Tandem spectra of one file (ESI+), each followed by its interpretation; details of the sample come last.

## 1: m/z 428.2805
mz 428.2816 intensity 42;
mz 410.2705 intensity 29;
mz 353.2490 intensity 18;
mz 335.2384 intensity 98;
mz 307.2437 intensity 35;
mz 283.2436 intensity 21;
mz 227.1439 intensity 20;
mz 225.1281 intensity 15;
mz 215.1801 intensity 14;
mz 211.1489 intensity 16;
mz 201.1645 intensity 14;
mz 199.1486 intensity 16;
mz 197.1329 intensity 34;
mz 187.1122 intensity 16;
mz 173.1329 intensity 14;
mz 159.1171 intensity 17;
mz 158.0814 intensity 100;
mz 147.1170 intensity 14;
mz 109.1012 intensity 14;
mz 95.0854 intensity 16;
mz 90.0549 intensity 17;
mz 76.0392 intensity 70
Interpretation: [M+H-2H2O]+ of C26H41NO6; a weak lead is 7-oxo-glycodeoxycholate, CC(CCC(=O)NCC(=O)O)C1CCC2C3C(=O)CC4CC(O)CCC4(C)C3CC(O)C12C or something close to it. Class: Steroids and steroid derivatives. Retention time: 536 s.
Peak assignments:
  m/z 76.0392 C2H6NO2+
  m/z 90.0549 C3H8NO2+
  m/z 95.0854 C7H11+
  m/z 109.1012 C8H13+
  m/z 147.1170 C11H15+
  m/z 158.0814 C7H12NO3+
  m/z 159.1171 C12H15+
  m/z 173.1329 C13H17+
  m/z 187.1122 C13H15O+
  m/z 197.1329 C15H17+
  m/z 199.1486 C15H19+
  m/z 201.1645 C15H21+
  m/z 211.1489 C16H19+
  m/z 215.1801 C16H23+
  m/z 225.1281 C16H17O+
  m/z 227.1439 C16H19O+
  m/z 335.2384 C24H31O+ (C2H7NO3 lost)
  m/z 353.2490 C24H33O2+ (C2H5NO2 lost)
  m/z 410.2705 C26H36NO3+ (H2O lost)
  m/z 428.2816 C26H38NO4+ precursor
Candidates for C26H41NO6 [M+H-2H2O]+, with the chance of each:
  7-oxo-glycodeoxycholate, CC(CCC(=O)NCC(=O)O)C1CCC2C3C(=O)CC4CC(O)CCC4(C)C3CC(O)C12C (0.26)
  none of these (0.74)

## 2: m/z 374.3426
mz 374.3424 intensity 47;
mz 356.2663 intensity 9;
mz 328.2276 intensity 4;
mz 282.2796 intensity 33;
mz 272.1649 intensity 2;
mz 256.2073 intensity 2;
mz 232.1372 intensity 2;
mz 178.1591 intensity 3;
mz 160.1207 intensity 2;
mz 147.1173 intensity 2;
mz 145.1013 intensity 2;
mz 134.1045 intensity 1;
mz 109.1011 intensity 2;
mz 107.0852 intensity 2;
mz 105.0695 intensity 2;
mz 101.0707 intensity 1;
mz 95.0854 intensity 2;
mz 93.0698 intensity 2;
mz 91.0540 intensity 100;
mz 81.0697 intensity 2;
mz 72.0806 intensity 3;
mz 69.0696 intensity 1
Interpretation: Ion C25H44NO+, likely [M]+ of C25H44NO; structure open. Class: Benzene and substituted derivatives. Retention time: 540 s.
Peak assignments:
  m/z 91.0540 C7H7+
  m/z 282.2796 C18H36NO+ (C7H8 lost)
  m/z 374.3424 C25H44NO+ precursor
Candidates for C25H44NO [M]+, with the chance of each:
  benzyl-hexadecanoyl-dimethylazanium, CCCCCCCCCCCCCCCC(=O)[N+](C)(C)Cc1ccccc1 (0.26)
  CCCCCCCCCCC(=O)CCCCC[N+](C)(C)Cc1ccccc1 (in silico) (0.06)
  none of these (0.68)

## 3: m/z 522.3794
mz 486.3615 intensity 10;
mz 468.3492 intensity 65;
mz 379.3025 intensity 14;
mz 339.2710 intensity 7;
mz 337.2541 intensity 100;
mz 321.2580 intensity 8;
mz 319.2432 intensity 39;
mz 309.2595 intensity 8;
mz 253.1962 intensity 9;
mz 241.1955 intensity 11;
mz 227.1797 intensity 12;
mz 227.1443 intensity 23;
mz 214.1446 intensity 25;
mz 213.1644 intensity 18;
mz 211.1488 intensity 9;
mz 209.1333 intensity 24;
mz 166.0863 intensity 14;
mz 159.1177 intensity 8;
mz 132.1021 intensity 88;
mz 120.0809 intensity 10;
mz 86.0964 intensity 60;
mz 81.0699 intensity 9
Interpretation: The ion is C30H52NO6+. Class: Steroids and steroid derivatives. Retention time: 531 s.
Peak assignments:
  m/z 81.0699 C6H9+
  m/z 86.0964 C5H12N+
  m/z 120.0809 C8H10N+
  m/z 132.1021 C6H14NO2+
  m/z 159.1177 C12H15+
  m/z 166.0863 C9H12NO2+
  m/z 209.1333 C16H17+
  m/z 211.1488 C16H19+
  m/z 213.1644 C16H21+
  m/z 214.1446 C11H20NO3+
  m/z 227.1797 C17H23+
  m/z 241.1955 C18H25+
  m/z 253.1962 C19H25+
  m/z 468.3492 C30H46NO3+ (3 H2O lost)

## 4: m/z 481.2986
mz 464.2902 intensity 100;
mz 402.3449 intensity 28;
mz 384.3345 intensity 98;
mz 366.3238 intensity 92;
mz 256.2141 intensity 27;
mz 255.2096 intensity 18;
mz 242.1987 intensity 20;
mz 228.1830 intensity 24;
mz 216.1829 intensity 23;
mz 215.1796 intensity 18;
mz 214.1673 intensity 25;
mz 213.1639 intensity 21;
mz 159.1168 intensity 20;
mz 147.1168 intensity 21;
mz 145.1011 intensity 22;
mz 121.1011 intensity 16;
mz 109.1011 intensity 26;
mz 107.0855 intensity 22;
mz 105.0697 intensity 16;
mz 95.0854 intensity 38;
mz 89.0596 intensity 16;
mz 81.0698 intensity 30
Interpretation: The ion is C27H45O5S+. A better scan would help confirm this. Much of the strong signal is not assigned to this ion. Retention time: 547 s.

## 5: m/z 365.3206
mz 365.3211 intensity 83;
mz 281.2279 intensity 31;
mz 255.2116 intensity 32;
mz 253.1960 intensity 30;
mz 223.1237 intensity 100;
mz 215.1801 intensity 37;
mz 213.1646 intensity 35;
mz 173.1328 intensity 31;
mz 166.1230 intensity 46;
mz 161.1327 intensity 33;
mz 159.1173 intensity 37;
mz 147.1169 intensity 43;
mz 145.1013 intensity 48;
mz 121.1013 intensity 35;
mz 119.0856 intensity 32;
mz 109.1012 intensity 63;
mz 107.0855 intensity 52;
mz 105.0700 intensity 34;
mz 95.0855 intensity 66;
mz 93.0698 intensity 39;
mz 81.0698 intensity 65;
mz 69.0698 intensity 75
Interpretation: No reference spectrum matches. Formula: undetermined. Fragments with one fitting formula: 173.1328 C13H17+, 161.1327 C12H17+, 159.1173 C12H15+, 147.1169 C11H15+, 145.1013 C11H13+, 121.1013 C9H13+, 119.0856 C9H11+, 109.1012 C8H13+, 107.0855 C8H11+, 105.0700 C8H9+, 95.0855 C7H11+, 93.0698 C7H9+, 81.0698 C6H9+, 69.0698 C5H9+. Retention time: 538 s.

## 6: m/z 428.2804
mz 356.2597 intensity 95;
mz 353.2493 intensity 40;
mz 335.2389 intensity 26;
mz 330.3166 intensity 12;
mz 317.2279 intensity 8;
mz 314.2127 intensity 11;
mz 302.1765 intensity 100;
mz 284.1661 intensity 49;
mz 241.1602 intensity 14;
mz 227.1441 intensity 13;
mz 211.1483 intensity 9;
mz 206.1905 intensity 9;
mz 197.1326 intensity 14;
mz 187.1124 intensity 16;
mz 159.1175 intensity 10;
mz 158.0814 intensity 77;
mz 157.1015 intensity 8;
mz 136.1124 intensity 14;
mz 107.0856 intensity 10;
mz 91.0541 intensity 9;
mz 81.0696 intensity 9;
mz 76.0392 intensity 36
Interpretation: Best ion formula, uncertain: C26H38NO4+. Class: Steroids and steroid derivatives. Retention time: 530 s.
Peak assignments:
  m/z 76.0392 C2H6NO2+
  m/z 81.0696 C6H9+
  m/z 91.0541 C7H7+
  m/z 107.0856 C8H11+
  m/z 136.1124 C9H14N+
  m/z 157.1015 C12H13+
  m/z 158.0814 C7H12NO3+
  m/z 159.1175 C12H15+
  m/z 187.1124 C13H15O+
  m/z 197.1326 C15H17+
  m/z 206.1905 C14H24N+
  m/z 211.1483 C16H19+
  m/z 227.1441 C16H19O+
  m/z 302.1765 C18H24NO3+
  m/z 314.2127 C20H28NO2+
  m/z 356.2597 C23H34NO2+ (C3H4O2 lost)

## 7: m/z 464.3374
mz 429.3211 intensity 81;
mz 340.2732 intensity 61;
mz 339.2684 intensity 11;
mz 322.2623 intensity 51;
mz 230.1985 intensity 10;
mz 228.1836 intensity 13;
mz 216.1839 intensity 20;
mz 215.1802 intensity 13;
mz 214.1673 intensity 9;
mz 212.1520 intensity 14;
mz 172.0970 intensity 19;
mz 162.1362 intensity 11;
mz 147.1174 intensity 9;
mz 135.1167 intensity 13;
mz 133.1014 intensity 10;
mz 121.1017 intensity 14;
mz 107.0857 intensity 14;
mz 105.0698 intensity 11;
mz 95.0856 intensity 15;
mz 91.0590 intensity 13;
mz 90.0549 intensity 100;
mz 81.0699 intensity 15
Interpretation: Likely Ala-DCA, CC(NC(=O)CCC(C)C1CCC2C3CCC4CC(O)CCC4(C)C3CC(O)C12C)C(=O)O or a close isomer (C27H45NO5, [M+H]+). Retention time: 559 s.

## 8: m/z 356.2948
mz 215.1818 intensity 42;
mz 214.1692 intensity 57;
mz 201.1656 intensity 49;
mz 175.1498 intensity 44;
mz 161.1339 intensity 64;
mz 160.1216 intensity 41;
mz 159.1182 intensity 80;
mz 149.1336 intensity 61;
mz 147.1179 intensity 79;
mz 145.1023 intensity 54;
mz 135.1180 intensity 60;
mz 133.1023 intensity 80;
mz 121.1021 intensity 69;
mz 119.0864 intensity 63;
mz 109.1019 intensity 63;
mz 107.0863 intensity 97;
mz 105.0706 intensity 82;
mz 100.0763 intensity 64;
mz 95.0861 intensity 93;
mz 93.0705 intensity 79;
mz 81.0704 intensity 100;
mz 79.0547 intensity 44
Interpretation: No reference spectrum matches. Ranked ion formulas (unconfirmed): C24H38NO+ (37% of fragment height). Fragments with one fitting formula: 109.1019 C8H13+, 107.0863 C8H11+, 100.0763 C5H10NO+, 95.0861 C7H11+, 93.0705 C7H9+, 81.0704 C6H9+, 79.0547 C6H7+. Retention time: 522 s.

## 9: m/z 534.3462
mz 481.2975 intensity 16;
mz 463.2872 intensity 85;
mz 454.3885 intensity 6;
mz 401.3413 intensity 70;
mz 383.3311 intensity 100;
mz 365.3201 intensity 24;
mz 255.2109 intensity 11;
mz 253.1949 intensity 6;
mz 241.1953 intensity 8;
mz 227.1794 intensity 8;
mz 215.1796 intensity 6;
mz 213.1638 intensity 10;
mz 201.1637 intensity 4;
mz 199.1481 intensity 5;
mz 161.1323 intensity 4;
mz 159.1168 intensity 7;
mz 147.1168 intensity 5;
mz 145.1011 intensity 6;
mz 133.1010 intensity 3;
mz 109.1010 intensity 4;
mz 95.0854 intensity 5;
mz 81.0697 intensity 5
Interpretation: Ion C27H52NO7S+, likely [M+NH4]+ of C27H48O7S; structure open. Retention time: 549 s.

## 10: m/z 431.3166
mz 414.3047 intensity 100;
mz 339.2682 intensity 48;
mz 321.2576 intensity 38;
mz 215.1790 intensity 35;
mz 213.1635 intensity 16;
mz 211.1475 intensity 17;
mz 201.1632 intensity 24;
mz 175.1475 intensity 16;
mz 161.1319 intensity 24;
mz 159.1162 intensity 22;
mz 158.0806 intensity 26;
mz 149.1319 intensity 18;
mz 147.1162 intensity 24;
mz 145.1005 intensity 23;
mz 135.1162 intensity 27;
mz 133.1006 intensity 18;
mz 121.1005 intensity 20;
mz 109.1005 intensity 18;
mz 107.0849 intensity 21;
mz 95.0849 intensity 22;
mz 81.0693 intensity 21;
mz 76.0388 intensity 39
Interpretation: Best ion formula, uncertain: C27H43O4+. Retention time: 536 s.
Peak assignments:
  m/z 81.0693 C6H9+
  m/z 95.0849 C7H11+
  m/z 107.0849 C8H11+
  m/z 109.1005 C8H13+
  m/z 121.1005 C9H13+
  m/z 133.1006 C10H13+
  m/z 135.1162 C10H15+
  m/z 145.1005 C11H13+
  m/z 147.1162 C11H15+
  m/z 149.1319 C11H17+
  m/z 159.1162 C12H15+
  m/z 161.1319 C12H17+
  m/z 175.1475 C13H19+
  m/z 201.1632 C15H21+
  m/z 211.1475 C16H19+
  m/z 213.1635 C16H21+
  m/z 215.1790 C16H23+
  m/z 321.2576 C24H33+
  m/z 339.2682 C24H35O+ (C3H8O3 lost)
Candidates, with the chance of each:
  CC(CCC(=O)OCC(O)CO)C1CCC2C3CCC4CC(O)CCC4(C)C3CC(O)C12C as [M+H-2H2O]+ (in silico) (0.04)
  CC(CC(=O)OCC=CCO)C1CCC2C3CCC4CC(O)CCC4(C)C3CC(O)C12C as [M+H-H2O]+ (0.04)
  COC(=O)CCC(C)C1CCC2C3CCC4CC(OC(C)=O)CCC4(C)C3CC(O)C12C as [M+H-H2O]+ (0.04)
  none of these (0.88)

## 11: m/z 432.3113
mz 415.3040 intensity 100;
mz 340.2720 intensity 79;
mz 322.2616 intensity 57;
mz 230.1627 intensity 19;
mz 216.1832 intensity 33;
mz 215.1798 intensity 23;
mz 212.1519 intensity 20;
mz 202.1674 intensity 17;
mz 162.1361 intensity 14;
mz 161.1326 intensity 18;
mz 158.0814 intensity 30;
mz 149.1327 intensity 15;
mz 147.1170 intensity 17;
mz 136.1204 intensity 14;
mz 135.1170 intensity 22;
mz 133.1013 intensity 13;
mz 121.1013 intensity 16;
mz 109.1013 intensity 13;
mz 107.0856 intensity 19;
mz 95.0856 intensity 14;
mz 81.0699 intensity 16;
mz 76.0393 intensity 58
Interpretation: Best ion formula, uncertain: C26H42NO4+. Retention time: 527 s.

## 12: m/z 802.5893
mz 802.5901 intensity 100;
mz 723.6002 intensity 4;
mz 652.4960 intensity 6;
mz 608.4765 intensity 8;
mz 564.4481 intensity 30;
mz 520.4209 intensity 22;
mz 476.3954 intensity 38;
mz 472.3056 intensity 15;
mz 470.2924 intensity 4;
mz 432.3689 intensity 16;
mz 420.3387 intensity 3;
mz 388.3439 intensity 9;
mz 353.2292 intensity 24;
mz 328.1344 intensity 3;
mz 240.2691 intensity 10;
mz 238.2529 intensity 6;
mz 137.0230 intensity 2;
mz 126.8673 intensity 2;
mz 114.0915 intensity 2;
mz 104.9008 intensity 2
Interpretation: Best ion formula, uncertain: C40H84NO14+. Retention time: 519 s.
Peak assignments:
  m/z 114.0915 C6H12NO+
  m/z 137.0230 C7H5O3+
  m/z 238.2529 C16H32N+
  m/z 240.2691 C16H34N+
  m/z 388.3439 C22H46NO4+
  m/z 432.3689 C24H50NO5+
  m/z 476.3954 C26H54NO6+
  m/z 520.4209 C28H58NO7+
  m/z 564.4481 C30H62NO8+
  m/z 802.5901 C40H84NO14+ precursor
Candidates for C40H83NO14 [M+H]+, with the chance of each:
  CCCCCCCCCCCCN(CCOCCOCCOCCOCCOCCO)CCOCCOCCOCCOCCOCCOCCOCCO (0.30)
  CCCCCCCCCCCCN(CCOCCOCCOCCOCCOCCOCCO)CCOCCOCCOCCOCCOCCOCCO (0.19)
  none of these (0.51)

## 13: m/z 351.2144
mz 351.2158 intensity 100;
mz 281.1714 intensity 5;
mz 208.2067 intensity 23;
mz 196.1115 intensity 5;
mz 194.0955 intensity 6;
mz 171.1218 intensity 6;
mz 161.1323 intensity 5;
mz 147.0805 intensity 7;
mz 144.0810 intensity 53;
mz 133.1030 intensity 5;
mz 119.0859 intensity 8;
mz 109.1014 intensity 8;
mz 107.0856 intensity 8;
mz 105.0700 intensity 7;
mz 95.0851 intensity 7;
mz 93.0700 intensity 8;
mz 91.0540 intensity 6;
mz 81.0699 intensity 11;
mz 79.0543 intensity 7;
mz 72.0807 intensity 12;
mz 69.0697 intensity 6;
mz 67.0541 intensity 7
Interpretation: Best ion formula, uncertain: C18H32NaO5+. This spectrum alone may not be enough to confirm it. Retention time: 506 s.

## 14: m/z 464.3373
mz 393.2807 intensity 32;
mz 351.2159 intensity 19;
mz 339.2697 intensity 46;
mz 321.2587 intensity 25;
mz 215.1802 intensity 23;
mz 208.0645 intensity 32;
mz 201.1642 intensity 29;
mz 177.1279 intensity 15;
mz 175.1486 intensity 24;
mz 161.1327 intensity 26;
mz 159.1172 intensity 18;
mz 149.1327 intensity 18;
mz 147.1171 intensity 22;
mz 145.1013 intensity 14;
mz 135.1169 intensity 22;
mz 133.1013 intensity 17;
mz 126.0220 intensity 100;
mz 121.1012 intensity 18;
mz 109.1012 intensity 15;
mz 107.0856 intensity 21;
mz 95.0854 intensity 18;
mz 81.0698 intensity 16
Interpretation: Best ion formula, uncertain: C27H46NO5+. Retention time: 535 s.
Peak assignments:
  m/z 81.0698 C6H9+
  m/z 95.0854 C7H11+
  m/z 107.0856 C8H11+
  m/z 109.1012 C8H13+
  m/z 121.1012 C9H13+
  m/z 133.1013 C10H13+
  m/z 135.1169 C10H15+
  m/z 145.1013 C11H13+
  m/z 147.1171 C11H15+
  m/z 149.1327 C11H17+
  m/z 159.1172 C12H15+
  m/z 161.1327 C12H17+
  m/z 175.1486 C13H19+
  m/z 177.1279 C12H17O+
  m/z 201.1642 C15H21+
  m/z 215.1802 C16H23+
  m/z 321.2587 C24H33+
  m/z 339.2697 C24H35O+
  m/z 351.2159 C20H31O5+
  m/z 393.2807 C27H37O2+ (H9NO3 lost)

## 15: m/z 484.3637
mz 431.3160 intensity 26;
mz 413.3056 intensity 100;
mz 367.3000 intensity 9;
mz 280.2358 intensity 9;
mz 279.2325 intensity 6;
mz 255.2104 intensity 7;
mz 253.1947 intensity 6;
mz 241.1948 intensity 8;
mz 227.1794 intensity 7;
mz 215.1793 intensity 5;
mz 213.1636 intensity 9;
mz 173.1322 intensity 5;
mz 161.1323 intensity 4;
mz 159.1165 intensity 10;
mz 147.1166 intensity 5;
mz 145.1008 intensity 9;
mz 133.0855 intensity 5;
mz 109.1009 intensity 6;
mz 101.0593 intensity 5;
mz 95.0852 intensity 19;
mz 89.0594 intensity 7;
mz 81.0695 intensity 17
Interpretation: Ion C27H50NO6+, likely [M+NH4]+ of C27H46O6; structure open. Class: Steroids and steroid derivatives. Retention time: 529 s.
Peak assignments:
  m/z 81.0695 C6H9+
  m/z 95.0852 C7H11+
  m/z 101.0593 C5H9O2+
  m/z 109.1009 C8H13+
  m/z 145.1008 C11H13+
  m/z 147.1166 C11H15+
  m/z 159.1165 C12H15+
  m/z 161.1323 C12H17+
  m/z 173.1322 C13H17+
  m/z 213.1636 C16H21+
  m/z 215.1793 C16H23+
  m/z 227.1794 C17H23+
  m/z 241.1948 C18H25+
  m/z 253.1947 C19H25+
  m/z 255.2104 C19H27+
  m/z 279.2325 C18H31O2+
  m/z 367.3000 C26H39O+
  m/z 413.3056 C27H41O3+ (H9NO3 lost)
  m/z 431.3160 C27H43O4+ (2 H2O + NH3 lost)
Candidates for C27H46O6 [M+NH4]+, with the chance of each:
  CC(CCCC(C)(O)C(=O)O)C1CCC2C3C(O)CC4CC(O)CCC4(C)C3CC(O)C12C (0.10)
  CC(CCC(O)C(C)C(=O)O)C1CCC2C3C(O)CC4CC(O)CCC4(C)C3CC(O)C12C (0.05)
  CCC1C(O)C2C(CC(O)C3(C)C(C(C)CC(CO)C(=O)O)CCC23)C2(C)CCC(O)CC12 (0.05)
  none of these (0.80)

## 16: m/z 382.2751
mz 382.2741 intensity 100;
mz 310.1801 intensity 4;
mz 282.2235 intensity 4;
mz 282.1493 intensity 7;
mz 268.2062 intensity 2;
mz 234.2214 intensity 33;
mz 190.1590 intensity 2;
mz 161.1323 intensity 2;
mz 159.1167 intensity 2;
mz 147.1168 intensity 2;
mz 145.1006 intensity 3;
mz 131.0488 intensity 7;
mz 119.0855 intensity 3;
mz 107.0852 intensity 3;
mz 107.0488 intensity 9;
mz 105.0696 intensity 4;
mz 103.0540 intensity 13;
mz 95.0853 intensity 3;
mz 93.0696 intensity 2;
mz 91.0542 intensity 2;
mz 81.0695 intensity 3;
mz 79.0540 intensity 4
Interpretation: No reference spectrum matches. Ranked ion formulas (unconfirmed): C25H36NO2+ (95% of fragment height). Assuming C25H36NO2+: peaks explained: 310.1801 C20H24NO2+, 282.1493 C18H20NO2+, 268.2062 C19H26N+, 234.2214 C16H28N+, 190.1590 C13H20N+, 161.1323 C12H17+, 159.1167 C12H15+, 147.1168 C11H15+, 145.1006 C11H13+, 131.0488 C9H7O+, 119.0855 C9H11+, 107.0852 C8H11+, 107.0488 C7H7O+, 105.0696 C8H9+, 103.0540 C8H7+, 95.0853 C7H11+, 93.0696 C7H9+, 91.0542 C7H7+, 81.0695 C6H9+, 79.0540 C6H7+. Retention time: 552 s.

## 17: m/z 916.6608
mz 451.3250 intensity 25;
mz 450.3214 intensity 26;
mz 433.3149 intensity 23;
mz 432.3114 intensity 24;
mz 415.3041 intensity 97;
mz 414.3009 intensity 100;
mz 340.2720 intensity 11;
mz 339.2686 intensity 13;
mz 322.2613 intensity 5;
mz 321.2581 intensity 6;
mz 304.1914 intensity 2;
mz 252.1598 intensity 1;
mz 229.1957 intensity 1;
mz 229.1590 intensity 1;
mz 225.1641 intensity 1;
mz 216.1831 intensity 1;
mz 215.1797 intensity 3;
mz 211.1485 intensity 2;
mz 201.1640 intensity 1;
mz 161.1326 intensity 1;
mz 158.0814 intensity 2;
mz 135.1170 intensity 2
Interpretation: Best ion formula, uncertain: C52H90N3O10+. This ion alone may not settle the call. Retention time: 524 s.
Peak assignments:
  m/z 321.2581 C24H33+
  m/z 339.2686 C24H35O+
  m/z 414.3009 C26H40NO3+
  m/z 432.3114 C26H42NO4+
  m/z 450.3214 C26H44NO5+

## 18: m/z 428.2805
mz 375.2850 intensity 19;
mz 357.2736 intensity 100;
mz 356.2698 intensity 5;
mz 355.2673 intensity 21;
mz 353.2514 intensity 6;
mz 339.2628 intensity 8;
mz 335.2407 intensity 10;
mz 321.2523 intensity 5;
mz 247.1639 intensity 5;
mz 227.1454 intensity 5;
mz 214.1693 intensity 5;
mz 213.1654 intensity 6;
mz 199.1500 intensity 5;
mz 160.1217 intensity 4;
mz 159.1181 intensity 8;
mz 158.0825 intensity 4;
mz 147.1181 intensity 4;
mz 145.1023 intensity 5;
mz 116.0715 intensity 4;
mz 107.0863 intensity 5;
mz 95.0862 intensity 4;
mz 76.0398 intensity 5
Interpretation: Best ion formula, uncertain: C26H38NO4+. A better scan would help confirm this. Much of the strong signal is not assigned to this ion. Retention time: 506 s.

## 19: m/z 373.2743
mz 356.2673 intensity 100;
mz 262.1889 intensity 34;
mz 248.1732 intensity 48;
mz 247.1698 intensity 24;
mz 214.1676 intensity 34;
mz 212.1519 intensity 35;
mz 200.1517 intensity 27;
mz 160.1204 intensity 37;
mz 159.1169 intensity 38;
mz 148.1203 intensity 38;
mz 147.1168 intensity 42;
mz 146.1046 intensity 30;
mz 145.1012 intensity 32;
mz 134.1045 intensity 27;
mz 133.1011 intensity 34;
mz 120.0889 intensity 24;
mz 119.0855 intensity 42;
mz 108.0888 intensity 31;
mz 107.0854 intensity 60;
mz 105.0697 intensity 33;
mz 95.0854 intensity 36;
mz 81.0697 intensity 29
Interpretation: Best ion formula, uncertain: C24H37O3+. Much of the strong signal is not assigned to this ion. Retention time: 503 s.

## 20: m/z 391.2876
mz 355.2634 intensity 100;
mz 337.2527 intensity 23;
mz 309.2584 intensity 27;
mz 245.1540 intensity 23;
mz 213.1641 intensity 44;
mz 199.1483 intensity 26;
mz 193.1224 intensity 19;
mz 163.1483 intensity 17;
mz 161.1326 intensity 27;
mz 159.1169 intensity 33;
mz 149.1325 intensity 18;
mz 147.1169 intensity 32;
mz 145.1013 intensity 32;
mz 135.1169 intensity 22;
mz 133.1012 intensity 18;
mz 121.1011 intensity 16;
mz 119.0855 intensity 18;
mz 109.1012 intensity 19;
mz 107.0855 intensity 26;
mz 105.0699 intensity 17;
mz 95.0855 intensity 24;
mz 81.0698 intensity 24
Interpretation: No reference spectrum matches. Formula: undetermined. Fragments with one fitting formula: 163.1483 C12H19+, 161.1326 C12H17+, 159.1169 C12H15+, 149.1325 C11H17+, 147.1169 C11H15+, 145.1013 C11H13+, 135.1169 C10H15+, 133.1012 C10H13+, 121.1011 C9H13+, 119.0855 C9H11+, 109.1012 C8H13+, 107.0855 C8H11+, 105.0699 C8H9+, 95.0855 C7H11+, 81.0698 C6H9+. Retention time: 509 s.

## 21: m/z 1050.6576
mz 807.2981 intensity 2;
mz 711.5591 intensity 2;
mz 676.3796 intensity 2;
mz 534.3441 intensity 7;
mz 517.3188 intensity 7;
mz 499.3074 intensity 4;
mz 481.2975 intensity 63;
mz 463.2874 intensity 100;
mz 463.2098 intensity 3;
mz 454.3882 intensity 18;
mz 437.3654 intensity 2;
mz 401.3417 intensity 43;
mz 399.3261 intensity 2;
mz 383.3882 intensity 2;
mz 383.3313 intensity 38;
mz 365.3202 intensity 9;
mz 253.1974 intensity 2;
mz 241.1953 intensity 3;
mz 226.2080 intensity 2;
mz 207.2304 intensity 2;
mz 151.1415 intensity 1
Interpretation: Ion C54H100NO14S2+, likely [2M+NH4]+ of C27H48O7S; structure open. Class: Steroids and steroid derivatives. This ion alone may not settle the call. Retention time: 549 s.
Peak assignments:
  m/z 365.3202 C27H41+
  m/z 383.3313 C27H43O+
  m/z 401.3417 C27H45O2+
  m/z 454.3882 C27H52NO4+
  m/z 463.2874 C27H43O4S+

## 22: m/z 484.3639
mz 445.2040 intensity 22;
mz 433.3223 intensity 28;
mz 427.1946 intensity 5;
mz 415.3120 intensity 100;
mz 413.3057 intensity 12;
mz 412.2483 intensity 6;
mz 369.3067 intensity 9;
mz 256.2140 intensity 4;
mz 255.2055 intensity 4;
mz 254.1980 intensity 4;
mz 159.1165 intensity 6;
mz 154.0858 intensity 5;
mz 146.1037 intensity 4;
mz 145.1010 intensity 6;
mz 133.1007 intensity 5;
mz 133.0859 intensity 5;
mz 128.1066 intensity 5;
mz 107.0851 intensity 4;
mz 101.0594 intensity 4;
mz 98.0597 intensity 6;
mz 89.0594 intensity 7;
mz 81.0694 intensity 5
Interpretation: Best ion formula, uncertain: C27H50NO6+. Retention time: 536 s.

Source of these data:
Source: Burkholderia
Mass spectrometer: Orbitrap ID-X
Study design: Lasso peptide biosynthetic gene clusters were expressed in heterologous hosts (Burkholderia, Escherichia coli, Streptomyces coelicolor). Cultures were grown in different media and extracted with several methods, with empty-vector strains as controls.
Medium: 2S4G
Extract: butanol
Method: Orbitrap ID-X LC-MS/MS
Project: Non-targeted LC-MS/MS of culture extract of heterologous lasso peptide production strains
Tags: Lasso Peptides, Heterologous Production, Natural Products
